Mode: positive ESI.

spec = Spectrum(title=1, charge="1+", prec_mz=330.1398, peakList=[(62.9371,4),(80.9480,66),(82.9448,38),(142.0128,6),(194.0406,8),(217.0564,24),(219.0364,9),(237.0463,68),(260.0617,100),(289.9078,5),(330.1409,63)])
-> Tentative composition C12H20N5O6+. Another ion of the same compound would help confirm this. It comes off at 240 s.

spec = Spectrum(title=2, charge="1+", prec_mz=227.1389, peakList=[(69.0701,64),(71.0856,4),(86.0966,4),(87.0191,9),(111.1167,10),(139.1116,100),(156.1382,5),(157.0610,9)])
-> Tentatively pentobarbital, CCCC(C)C1(CC)C(=O)NC(=O)NC1=O (C11H18N2O3, [M+H]+). Class: Diazines. (p = 0.66). It comes off at 252 s.
Structure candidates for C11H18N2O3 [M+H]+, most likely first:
66% pentobarbital, CCCC(C)C1(CC)C(=O)NC(=O)NC1=O
20% Amobarbital, CCC1(CCC(C)C)C(=O)N=C(O)NC1=O
14% other
Peaks:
69.0701 = C5H9+
71.0856 = C5H11+
86.0966 = C5H12N+
87.0191 = C2H3N2O2+
111.1167 = C8H15+
139.1116 = C9H15O+ loss of C2H4N2O2
156.1382 = C9H18NO+ loss of C2HNO2
157.0610 = C6H9N2O3+ loss of C5H10

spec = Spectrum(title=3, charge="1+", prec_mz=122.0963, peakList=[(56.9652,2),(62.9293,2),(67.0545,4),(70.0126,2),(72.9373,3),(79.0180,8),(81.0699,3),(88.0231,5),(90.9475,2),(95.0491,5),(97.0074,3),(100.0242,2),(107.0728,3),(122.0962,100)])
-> Composition C8H12N+; not identified further. It comes off at 249 s.

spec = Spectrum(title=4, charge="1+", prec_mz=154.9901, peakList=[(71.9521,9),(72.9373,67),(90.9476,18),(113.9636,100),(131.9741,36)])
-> Reads as inorganic or metal-containing ion. (p = 0.80). It comes off at 245 s.

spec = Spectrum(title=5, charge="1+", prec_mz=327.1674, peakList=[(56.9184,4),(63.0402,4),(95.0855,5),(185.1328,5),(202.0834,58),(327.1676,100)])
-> Ion C17H24N2NaO3+, likely [M+Na]+ of C17H24N2O3; structure open. A better scan would help confirm this. (p = 0.75). It comes off at 235 s.
Peaks:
95.0855 = C7H11+
185.1328 = C14H17+
202.0834 = C10H13NNaO2+
327.1676 = precursor

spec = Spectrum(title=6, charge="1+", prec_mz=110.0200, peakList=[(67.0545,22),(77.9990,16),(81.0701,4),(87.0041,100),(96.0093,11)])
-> Likely magnesium adduct ion: MgC2H4N3O+. A better scan would help confirm this. (p = 0.90). It comes off at 264 s.

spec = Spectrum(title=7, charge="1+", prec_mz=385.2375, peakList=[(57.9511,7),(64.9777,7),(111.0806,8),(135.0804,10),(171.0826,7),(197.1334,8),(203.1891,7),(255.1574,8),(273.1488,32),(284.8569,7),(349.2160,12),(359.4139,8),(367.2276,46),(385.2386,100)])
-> Tentative composition C24H33O4+. (p = 0.76). It comes off at 237 s.
Peaks:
111.0806 = C7H11O+
135.0804 = C9H11O+
273.1488 = C17H21O3+
349.2160 = C24H29O2+ loss of 2 H2O
367.2276 = C24H31O3+ loss of H2O
385.2386 = precursor

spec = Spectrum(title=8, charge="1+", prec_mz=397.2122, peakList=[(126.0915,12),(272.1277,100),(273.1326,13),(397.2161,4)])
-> Tentative composition C23H29N2O4+. (p = 0.67). It comes off at 266 s.
Peaks:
126.0915 = C7H12NO+
272.1277 = C16H18NO3+
397.2161 = precursor

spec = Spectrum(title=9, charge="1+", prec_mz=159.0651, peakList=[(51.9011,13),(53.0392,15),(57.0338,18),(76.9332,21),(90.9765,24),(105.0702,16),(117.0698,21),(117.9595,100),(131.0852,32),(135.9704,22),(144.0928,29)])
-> Reads as inorganic or metal-containing ion. A better scan would help confirm this. (p = 0.78). It comes off at 261 s.

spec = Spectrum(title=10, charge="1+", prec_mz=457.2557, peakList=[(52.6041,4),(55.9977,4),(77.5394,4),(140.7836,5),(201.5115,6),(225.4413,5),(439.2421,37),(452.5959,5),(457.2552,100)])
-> Composition C25H38NaO6+; not identified further. A better scan would help confirm this. It comes off at 251 s.

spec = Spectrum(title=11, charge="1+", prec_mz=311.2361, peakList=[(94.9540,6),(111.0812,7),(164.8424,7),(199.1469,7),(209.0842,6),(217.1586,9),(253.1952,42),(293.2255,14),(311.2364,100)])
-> Tentative composition C22H31O+. (p = 0.86). It comes off at 268 s.
Peaks:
111.0812 = C7H11O+
217.1586 = C15H21O+ loss of C7H10
253.1952 = C19H25+ loss of C3H6O
293.2255 = C22H29+ loss of H2O
311.2364 = precursor

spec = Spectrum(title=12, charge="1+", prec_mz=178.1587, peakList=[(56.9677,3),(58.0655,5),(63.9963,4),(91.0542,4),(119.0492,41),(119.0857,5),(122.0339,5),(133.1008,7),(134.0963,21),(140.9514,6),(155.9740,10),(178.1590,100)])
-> Ion C12H20N+, likely [M+H]+ of C12H19N; structure open. It comes off at 266 s.

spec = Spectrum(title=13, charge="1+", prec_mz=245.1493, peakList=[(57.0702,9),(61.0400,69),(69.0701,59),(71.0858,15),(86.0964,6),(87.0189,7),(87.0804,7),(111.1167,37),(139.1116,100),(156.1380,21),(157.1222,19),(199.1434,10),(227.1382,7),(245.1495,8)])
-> Tentatively 2-(carbamoylcarbamoyl)-2-ethyl-3-methylhexanoic acid, CCCC(C)C(CC)(C(=O)O)C(=O)NC(N)=O (C11H20N2O4, [M+H]+). Class: Carboxylic acids and derivatives. (p = 0.67). It comes off at 251 s.
Structure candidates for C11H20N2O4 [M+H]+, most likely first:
67% 2-(carbamoylcarbamoyl)-2-ethyl-3-methylhexanoic acid, CCCC(C)C(CC)(C(=O)O)C(=O)NC(N)=O
33% other
Peaks:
57.0702 = C4H9+
69.0701 = C5H9+
71.0858 = C5H11+
86.0964 = C5H12N+
87.0189 = C2H3N2O2+
87.0804 = C5H11O+
111.1167 = C8H15+
139.1116 = C9H15O+
156.1380 = C9H18NO+ loss of C2H3NO3
157.1222 = C9H17O2+ loss of C2H4N2O2
199.1434 = C10H19N2O2+ loss of CH2O2
227.1382 = C11H19N2O3+ loss of H2O
245.1495 = precursor

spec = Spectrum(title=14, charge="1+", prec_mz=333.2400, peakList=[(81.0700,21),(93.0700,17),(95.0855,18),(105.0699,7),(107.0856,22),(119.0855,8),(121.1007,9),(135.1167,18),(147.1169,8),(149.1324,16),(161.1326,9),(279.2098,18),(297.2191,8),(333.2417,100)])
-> Formula candidates: C19H34NaO3+ 0.17. Neutral losses: 2 H2O to 297.2191. Small ions: 149.1324 C11H17+, 135.1167 C10H15+, 121.1007 C9H13+, 119.0855 C9H11+, 107.0856 C8H11+, 105.0699 C8H9+, 95.0855 C7H11+, 93.0700 C7H9+, 81.0700 C6H9+. It comes off at 254 s.

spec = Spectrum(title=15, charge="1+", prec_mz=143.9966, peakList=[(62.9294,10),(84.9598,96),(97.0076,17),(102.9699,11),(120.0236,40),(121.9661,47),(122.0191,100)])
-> Reads as inorganic or metal-containing ion. A better scan would help confirm this. (p = 0.78). It comes off at 238 s.

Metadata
Organism or sample type: Rattus
Acquired on: Q Exactive
Preparation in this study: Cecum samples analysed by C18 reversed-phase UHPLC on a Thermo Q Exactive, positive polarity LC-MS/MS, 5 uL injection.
Material: cecum
Method: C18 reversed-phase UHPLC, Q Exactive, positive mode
Project: SEED - Rat Cecum
